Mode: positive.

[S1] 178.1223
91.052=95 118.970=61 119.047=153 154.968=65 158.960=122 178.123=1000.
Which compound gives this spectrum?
Ion formula C11H16NO+; adduct and structure open. RT = 4.1 min

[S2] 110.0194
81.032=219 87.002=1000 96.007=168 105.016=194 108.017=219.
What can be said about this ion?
Likely magnesium adduct ion: MgC2H7O2Na+. This scan alone may not settle the call. RT = 5.2 min

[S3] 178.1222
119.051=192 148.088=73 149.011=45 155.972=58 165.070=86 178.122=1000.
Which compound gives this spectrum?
Ion formula probably C11H16NO+. This scan alone may not settle the call. RT = 5.2 min

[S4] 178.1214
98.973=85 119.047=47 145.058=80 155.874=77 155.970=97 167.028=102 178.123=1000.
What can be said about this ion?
Ion formula probably C11H16NO+. This scan alone may not settle the call. RT = 5.3 min

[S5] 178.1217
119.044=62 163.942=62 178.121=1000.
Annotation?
Ion formula C11H16NO+; adduct and structure open. This scan alone may not settle the call. RT = 5.3 min

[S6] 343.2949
240.231=1000(C15H30NO+ (loss of C4H9NO2)) 241.237=107 296.791=31.
Which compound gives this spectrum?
Ion formula C19H39N2O3+; adduct and structure open. Class: Carboxylic acids and derivatives. This scan alone may not settle the call. RT = 5.6 min

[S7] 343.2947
89.060=69 163.074=107(C10H11O2+ (loss of C9H28N2O)) 221.080=49 240.202=81 240.231=1000(C15H30NO+ (loss of C4H9NO2)) 241.186=79 241.237=156 273.142=51 302.941=46 319.970=61 322.962=59 327.190=103 341.136=49 343.296=315(C19H39N2O3+ (precursor)).
Which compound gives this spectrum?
Ion formula C19H39N2O3+; adduct and structure open. Class: Carboxylic acids and derivatives. This scan alone may not settle the call. RT = 5.6 min

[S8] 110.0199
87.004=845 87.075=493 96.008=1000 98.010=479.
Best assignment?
Likely magnesium adduct ion: MgC2H7O2Na+. This scan alone may not settle the call. RT = 5.6 min

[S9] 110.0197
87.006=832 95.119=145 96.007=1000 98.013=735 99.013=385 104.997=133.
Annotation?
Likely magnesium adduct ion: MgC2H7O2Na+. This scan alone may not settle the call. RT = 6.2 min

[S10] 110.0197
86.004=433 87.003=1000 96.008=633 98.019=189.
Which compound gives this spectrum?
Likely magnesium adduct ion: MgC2H7O2Na+. This scan alone may not settle the call. RT = 6.2 min

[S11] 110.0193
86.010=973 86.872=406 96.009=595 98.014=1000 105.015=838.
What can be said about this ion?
Likely magnesium adduct ion: MgC2H7O2Na+. This scan alone may not settle the call. RT = 6.4 min

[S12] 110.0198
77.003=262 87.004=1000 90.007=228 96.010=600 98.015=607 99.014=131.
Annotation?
Likely magnesium adduct ion: MgC2H7O2Na+. This scan alone may not settle the call. RT = 6.8 min

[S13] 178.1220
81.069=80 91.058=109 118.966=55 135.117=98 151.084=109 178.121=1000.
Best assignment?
Ion formula probably C11H16NO+. RT = 6.9 min

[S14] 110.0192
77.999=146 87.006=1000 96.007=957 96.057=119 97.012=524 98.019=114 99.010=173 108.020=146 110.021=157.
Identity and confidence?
Likely magnesium adduct ion: MgC2H7O2Na+. RT = 6.9 min

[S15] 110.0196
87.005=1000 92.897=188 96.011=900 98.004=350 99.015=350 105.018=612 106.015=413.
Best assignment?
Likely magnesium adduct ion: MgC2H7O2Na+. This scan alone may not settle the call. RT = 7.0 min

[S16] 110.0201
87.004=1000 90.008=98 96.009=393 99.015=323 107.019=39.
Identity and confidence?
Likely magnesium adduct ion: MgC2H7O2Na+. This scan alone may not settle the call. RT = 7.0 min

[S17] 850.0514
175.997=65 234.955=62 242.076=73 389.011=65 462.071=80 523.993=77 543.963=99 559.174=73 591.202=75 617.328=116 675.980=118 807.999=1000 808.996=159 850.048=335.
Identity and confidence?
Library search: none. No confident formula. Mass differences fit C3H6 to 807.999. RT = 7.0 min

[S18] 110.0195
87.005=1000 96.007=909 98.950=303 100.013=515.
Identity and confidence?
Likely magnesium adduct ion: MgC2H7O2Na+. This scan alone may not settle the call. RT = 7.1 min

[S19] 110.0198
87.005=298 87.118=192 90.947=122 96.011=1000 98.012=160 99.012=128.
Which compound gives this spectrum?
Likely magnesium adduct ion: MgC2H7O2Na+. This scan alone may not settle the call. RT = 7.2 min

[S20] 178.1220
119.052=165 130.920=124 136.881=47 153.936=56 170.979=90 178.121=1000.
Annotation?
Ion formula C11H16NO+; adduct and structure open. This scan alone may not settle the call. RT = 8.0 min

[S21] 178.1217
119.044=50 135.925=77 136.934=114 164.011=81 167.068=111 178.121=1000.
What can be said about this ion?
Ion formula C11H16NO+; adduct and structure open. This scan alone may not settle the call. RT = 8.0 min

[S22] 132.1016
86.097=926(C5H12N+ (loss of CH2O2)) 87.103=53 97.015=74 113.960=83 115.956=59 132.102=1000(C6H14NO2+ (precursor)).
Annotation?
C6H14NO2+; most likely C6H13NO2 as [M+H]+. No structure assigned. Class: Carboxylic acids and derivatives. RT = 8.3 min.
Candidates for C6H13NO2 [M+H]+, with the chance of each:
  Leucine, CC(C)CC(N)C(=O)O 7%
  Isoleucine, CCC(C)C(N)C(=O)O 5%
  other 88%

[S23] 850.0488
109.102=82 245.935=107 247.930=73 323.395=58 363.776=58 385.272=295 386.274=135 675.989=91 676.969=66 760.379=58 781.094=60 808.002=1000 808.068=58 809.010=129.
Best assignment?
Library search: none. No confident formula. Mass differences fit C3H6 to 808.002. RT = 8.6 min

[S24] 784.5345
126.020=53(C5H4NO3+) 146.095=59 184.070=114 252.266=73 312.290=151(C19H38NO2+) 506.503=53 522.488=130(C33H64NO3+) 523.471=73(C33H63O4+) 524.410=75(C27H59NO6P+) 524.442=53(C28H63NO5P+) 524.502=1000(C33H66NO3+) 525.507=206 688.177=53 782.567=147.
Which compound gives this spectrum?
Tentatively the lipid PI-Cer 33:0;O3 (C39H78NO12P, [M+H]+). RT = 8.7 min

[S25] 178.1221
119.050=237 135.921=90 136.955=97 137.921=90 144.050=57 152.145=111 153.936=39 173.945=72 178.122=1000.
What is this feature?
Ion formula probably C11H16NO+. RT = 9.1 min

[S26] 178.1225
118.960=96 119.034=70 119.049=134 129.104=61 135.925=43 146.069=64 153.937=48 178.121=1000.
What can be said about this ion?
Ion formula probably C11H16NO+. RT = 9.1 min

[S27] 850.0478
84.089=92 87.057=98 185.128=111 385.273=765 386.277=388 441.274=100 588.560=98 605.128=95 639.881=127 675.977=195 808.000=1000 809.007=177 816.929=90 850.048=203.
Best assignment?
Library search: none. No confident formula. Mass differences fit C3H6 to 808.000. RT = 9.2 min

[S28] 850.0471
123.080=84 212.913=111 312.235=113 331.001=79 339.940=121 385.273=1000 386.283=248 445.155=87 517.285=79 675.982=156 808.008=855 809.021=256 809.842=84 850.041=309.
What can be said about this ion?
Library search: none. No confident formula. RT = 9.2 min

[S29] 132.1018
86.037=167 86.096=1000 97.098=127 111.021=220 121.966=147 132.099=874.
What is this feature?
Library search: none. Candidate ion formulas, none certain: C6H14NO2+ (54% of fragment height). Mass differences fit CH2O2 to 86.096. RT = 9.5 min

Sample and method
Acquired on: maXis
Study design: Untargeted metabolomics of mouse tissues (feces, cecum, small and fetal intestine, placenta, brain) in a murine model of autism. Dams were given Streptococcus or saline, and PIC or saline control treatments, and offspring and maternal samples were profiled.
Sample: run type: blank
Project: CalTech murine model autism study
